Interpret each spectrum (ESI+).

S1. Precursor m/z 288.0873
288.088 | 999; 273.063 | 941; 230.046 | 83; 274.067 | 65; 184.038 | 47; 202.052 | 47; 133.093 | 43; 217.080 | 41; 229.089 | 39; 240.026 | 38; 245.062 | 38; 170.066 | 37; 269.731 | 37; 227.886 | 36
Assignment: Ion C15H14NO5+, likely [M+H]+ of C15H13NO5; structure open. This scan alone may not settle the call. Estimated probability 0.93. RT 4.2 min.
Fragment ions: 288.088: C15H14NO5+ (precursor) | 230.046: C12H8NO4+ | 184.038: C11H6NO2+

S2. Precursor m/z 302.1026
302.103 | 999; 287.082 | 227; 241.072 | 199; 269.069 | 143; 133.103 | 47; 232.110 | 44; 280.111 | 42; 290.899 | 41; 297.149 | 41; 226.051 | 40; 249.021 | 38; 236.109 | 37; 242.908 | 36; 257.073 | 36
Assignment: Tentative composition C16H16NO5+. RT 4.4 min.

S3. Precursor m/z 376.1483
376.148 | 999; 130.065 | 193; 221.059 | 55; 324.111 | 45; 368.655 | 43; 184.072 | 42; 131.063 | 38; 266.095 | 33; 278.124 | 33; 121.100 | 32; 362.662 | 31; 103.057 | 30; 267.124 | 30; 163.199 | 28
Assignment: Ion C18H22N3O6+, likely [M+H]+ of C18H21N3O6; structure open. This scan alone may not settle the call. Estimated probability 0.70. RT 4.0 min.
Possible structures for C18H21N3O6 [M+H]+ (probability): 0.07 CC(NC(=O)CCC(NC(=O)Cc1c[nH]c2ccccc12)C(=O)O)C(=O)O (in silico) | 0.03 CCOC(=O)C(NC(=O)C(Cc1c[nH]c2ccccc12)=NO)C(=O)OCC | 0.90 none of these
Fragment ions: 376.148: C18H22N3O6+ (precursor) | 267.124: C14H19O5+ | 221.059: C15H9O2+ | 184.072: C7H10N3O3+ | 130.065: C9H8N+ | 121.100: C9H13+

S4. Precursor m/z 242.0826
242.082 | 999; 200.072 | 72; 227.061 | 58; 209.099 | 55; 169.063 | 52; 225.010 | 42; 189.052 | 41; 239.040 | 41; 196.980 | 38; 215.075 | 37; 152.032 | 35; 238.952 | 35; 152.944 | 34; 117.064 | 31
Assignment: Tentative composition C14H12NO3+. This scan alone may not settle the call. RT 4.2 min.

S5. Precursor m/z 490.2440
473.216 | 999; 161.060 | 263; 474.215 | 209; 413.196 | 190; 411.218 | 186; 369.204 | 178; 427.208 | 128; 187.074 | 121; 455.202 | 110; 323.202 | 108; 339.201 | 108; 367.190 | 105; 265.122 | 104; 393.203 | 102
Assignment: Tentative composition C26H36NO8+. Estimated probability 0.84. RT 4.7 min.
Fragment ions: 474.215: C25H32NO8+ | 473.216: C26H33O8+ | 455.202: C26H31O7+ | 427.208: C25H31O6+ | 413.196: C24H29O6+ | 411.218: C25H31O5+ | 393.203: C25H29O4+ | 369.204: C23H29O4+ | 367.190: C23H27O4+ | 323.202: C22H27O2+ | 265.122: C18H17O2+ | 187.074: C12H11O2+ | 161.060: C10H9O2+

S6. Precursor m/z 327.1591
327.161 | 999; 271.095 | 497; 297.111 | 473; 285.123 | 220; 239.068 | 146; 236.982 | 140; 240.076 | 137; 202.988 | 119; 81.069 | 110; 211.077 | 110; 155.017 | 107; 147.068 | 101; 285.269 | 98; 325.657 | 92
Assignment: Tentative composition C20H23O4+. RT 4.0 min.

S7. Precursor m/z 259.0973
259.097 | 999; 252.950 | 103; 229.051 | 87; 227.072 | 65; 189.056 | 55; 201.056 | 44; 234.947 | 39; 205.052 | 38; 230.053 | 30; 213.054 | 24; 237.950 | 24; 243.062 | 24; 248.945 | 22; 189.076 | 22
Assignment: Ion formula C15H15O4+; adduct and structure open. This scan alone may not settle the call. RT 4.5 min.

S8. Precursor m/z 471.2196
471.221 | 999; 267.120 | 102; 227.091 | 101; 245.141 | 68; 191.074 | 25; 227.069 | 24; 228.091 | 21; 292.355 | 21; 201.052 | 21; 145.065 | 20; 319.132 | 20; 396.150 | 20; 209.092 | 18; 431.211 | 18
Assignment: Ion formula C21H36NaO10+; adduct and structure open. This scan alone may not settle the call. RT 4.2 min.

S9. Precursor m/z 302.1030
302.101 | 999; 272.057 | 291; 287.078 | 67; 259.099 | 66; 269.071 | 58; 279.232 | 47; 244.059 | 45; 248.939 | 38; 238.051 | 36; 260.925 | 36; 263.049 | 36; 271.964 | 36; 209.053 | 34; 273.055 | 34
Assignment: Ion formula C16H16NO5+; adduct and structure open. RT 5.0 min.

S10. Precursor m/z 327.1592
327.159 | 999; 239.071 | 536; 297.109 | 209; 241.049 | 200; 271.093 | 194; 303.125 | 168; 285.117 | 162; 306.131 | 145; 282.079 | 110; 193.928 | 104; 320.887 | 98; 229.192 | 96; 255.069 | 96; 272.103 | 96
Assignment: Tentative composition C20H23O4+. RT 4.6 min.

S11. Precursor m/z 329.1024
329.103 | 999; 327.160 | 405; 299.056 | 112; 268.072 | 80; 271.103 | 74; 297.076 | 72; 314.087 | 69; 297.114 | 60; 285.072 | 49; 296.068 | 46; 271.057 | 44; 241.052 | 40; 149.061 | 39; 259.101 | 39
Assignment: Tentative composition C18H17O6+. RT 4.1 min.

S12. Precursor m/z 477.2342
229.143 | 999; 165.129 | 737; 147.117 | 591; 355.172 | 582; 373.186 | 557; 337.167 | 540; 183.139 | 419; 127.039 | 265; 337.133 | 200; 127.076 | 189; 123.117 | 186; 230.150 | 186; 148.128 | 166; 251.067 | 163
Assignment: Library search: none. Formula: undetermined. Small ions: 147.117 C11H15+, 127.076 C7H11O2+, 123.117 C9H15+. RT 4.3 min.

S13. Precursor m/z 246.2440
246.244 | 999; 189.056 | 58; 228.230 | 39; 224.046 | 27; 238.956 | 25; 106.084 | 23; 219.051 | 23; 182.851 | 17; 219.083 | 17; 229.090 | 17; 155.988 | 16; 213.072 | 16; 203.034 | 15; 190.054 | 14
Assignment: Tentative composition C14H32NO2+. This scan alone may not settle the call. RT 4.2 min.

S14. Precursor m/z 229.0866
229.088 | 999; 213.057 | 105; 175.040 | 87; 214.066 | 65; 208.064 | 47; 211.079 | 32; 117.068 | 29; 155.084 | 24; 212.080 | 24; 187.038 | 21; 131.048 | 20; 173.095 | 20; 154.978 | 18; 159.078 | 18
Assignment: Ion formula C14H13O3+; adduct and structure open. RT 4.3 min.

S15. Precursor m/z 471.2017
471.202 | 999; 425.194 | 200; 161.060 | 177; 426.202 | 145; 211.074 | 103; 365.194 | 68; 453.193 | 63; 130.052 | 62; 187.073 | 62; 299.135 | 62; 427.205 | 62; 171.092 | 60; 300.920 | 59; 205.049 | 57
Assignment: Tentatively Limonin, CC1(C)OC2CC(=O)OCC23C1CC(=O)C1(C)C3CCC2(C)C(c3ccoc3)OC(=O)C3OC321 (C26H30O8, [M+H]+). RT 4.8 min.

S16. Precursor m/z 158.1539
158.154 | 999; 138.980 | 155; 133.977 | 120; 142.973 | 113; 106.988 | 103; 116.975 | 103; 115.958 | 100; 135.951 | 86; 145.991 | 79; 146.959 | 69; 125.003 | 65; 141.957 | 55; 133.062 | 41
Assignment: Tentative composition C9H20NO+. RT 4.6 min.

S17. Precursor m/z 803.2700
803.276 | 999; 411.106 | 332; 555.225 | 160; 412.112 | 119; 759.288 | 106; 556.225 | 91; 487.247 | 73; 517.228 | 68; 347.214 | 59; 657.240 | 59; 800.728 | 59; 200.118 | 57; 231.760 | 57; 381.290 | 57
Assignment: Tentative composition C37H48NaO18+. This scan alone may not settle the call. Estimated probability 0.82. RT 4.6 min.
Fragment ions: 803.276: C37H48NaO18+ (precursor) | 759.288: C36H48NaO16+

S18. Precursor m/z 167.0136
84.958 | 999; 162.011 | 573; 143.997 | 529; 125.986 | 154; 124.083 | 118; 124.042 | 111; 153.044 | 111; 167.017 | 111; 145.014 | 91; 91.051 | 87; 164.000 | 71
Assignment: Probably not a sample metabolite as such: calcium adduct ion, CaC5H7N2O2+. This scan alone may not settle the call. Estimated probability 0.80. RT 4.8 min.

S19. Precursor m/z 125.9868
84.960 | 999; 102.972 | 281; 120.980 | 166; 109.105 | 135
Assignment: Reads as inorganic or metal-containing ion. Estimated probability 0.80. RT 4.5 min.

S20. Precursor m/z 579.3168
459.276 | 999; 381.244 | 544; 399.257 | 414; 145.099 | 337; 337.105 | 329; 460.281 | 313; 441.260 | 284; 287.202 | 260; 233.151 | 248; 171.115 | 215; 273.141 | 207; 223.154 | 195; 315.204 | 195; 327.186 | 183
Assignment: Tentative composition C31H47O10+. RT 4.3 min.

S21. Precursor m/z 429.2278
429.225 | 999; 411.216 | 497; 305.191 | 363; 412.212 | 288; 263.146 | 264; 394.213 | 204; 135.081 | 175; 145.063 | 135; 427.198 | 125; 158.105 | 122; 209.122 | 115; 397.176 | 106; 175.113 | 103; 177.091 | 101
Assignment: Tentative composition C25H33O6+. RT 4.7 min.

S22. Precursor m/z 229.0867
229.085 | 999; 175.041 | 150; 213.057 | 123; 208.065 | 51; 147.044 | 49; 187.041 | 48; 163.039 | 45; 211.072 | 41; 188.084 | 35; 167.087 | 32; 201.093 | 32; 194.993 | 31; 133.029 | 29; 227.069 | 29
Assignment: Ion formula C14H13O3+; adduct and structure open. RT 4.9 min.

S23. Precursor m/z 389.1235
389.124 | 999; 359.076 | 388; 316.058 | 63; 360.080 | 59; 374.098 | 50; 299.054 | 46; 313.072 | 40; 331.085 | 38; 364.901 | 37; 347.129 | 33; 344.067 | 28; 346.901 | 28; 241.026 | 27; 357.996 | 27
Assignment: Ion C20H21O8+, likely [M+H]+ of C20H20O8; structure open. Estimated probability 0.90. RT 4.6 min.
Fragment ions: 389.124: C20H21O8+ (precursor) | 359.076: C18H15O8+ | 313.072: C17H13O6+ | 299.054: C16H11O6+

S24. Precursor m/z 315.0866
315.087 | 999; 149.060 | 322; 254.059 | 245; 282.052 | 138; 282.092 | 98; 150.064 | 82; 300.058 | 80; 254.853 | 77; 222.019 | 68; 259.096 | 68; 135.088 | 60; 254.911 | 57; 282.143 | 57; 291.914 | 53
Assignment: Ion C17H15O6+, likely [M+H]+ of C17H14O6; structure open. RT 4.8 min.

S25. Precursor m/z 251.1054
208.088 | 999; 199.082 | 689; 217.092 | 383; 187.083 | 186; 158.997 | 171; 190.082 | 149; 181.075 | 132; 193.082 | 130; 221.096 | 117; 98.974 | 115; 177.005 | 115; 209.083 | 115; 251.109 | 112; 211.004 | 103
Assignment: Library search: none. Formula: undetermined. Precursor loses CH2O to 221.096. RT 4.3 min.

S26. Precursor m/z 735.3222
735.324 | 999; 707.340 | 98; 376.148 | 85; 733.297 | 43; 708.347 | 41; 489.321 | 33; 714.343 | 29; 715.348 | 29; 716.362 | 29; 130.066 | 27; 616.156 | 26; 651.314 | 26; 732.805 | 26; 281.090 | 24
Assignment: Tentative composition C37H44N8NaO7+. This scan alone may not settle the call. RT 4.0 min.

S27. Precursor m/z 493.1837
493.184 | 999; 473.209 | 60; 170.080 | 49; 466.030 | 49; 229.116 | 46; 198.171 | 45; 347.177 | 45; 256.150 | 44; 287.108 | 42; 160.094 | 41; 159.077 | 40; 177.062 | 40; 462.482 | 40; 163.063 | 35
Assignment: Ion formula C26H30NaO8+; adduct and structure open. Another ion of the same compound would help confirm this. RT 4.8 min.

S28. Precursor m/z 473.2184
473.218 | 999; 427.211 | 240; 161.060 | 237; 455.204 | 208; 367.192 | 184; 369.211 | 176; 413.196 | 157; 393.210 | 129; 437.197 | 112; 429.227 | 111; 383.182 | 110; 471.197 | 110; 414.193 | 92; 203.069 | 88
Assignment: Tentative composition C26H33O8+. Estimated probability 0.60. RT 4.7 min.
Possible structures for C26H32O8 [M+H]+ (probability): 0.20 Obacunoic acid, CC(C)(O)C1CC(=O)C2(C)C(CCC3(C)C(c4ccoc4)OC(=O)C4OC432)C1(C)C=CC(=O)O | 0.09 CC1(C)OC2CC(=O)OCC23C1CC(O)C1(C)C3CCC2(C)C(c3ccoc3)OC(=O)C3OC321 | 0.06 Isoobacunoic acid, CC1(C)OC(CC(=O)O)C2(C)C1CC(=O)C1(C)C2CCC2(C)C(c3ccoc3)OC(=O)C3OC321 | 0.65 none of these
Fragment ions: 473.218: C26H33O8+ (precursor) | 455.204: C26H31O7+ | 437.197: C26H29O6+ | 429.227: C25H33O6+ | 427.211: C25H31O6+ | 413.196: C24H29O6+ | 383.182: C23H27O5+ | 367.192: C23H27O4+ | 203.069: C12H11O3+ | 161.060: C10H9O2+

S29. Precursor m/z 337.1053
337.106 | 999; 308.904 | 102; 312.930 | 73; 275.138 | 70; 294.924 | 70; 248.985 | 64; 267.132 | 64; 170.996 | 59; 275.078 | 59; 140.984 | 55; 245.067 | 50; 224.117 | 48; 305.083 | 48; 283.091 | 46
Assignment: Ion formula C18H18NaO5+; adduct and structure open. Another ion of the same compound would help confirm this. RT 4.3 min.

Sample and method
Organism: Citrus sinensis
Acquired on: maXis 4G
Preparation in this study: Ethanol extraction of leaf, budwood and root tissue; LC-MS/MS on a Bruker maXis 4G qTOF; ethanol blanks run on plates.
Genotype: rootstock Swingle
Setting: orchard grove
Strain: Hamlin scion
Material: Leaf
Disease rating: 3
Extract: ethanol
Dataset: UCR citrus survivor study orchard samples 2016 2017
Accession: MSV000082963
